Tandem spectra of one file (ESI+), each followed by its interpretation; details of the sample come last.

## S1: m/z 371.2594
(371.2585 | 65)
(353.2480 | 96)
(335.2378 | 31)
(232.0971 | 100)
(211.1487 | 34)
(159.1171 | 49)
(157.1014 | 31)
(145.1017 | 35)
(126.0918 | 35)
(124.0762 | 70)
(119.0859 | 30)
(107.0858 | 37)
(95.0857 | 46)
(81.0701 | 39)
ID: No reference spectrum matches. Formula: undetermined. Neutral losses: 2 H2O to 335.2378. Small ions: 159.1171 C12H15+, 157.1014 C12H13+, 145.1017 C11H13+, 126.0918 C7H12NO+, 124.0762 C7H10NO+, 119.0859 C9H11+, 107.0858 C8H11+, 95.0857 C7H11+, 81.0701 C6H9+. RT 183 s.

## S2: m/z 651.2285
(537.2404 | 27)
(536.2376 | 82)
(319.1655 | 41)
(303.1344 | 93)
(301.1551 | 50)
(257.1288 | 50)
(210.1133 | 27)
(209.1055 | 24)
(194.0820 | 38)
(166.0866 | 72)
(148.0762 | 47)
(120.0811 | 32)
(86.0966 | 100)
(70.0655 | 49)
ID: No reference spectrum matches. Formula: undetermined. Small ions: 120.0811 C8H10N+, 86.0966 C5H12N+, 70.0655 C4H8N+. Possible markers: 120.0811 (phenylalanine immonium), 86.0966 (leucine or isoleucine immonium), 70.0655 (proline immonium). RT 181 s.

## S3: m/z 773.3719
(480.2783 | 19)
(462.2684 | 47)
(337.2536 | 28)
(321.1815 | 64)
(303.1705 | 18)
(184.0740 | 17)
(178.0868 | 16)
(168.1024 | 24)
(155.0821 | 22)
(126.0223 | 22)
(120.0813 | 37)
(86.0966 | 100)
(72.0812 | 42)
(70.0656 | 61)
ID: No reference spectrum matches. Formula: undetermined. Small ions: 155.0821 C7H11N2O2+, 120.0813 C8H10N+, 86.0966 C5H12N+, 72.0812 C4H10N+, 70.0656 C4H8N+. Possible markers: 120.0813 (phenylalanine immonium), 70.0656 (proline immonium). RT 185 s.

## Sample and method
Source: Mus musculus
Instrument: Q-Exactive
Preparation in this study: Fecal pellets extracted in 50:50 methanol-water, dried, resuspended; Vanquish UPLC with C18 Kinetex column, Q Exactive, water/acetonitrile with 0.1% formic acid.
Material: feces
Title: assorted dataset
Accession: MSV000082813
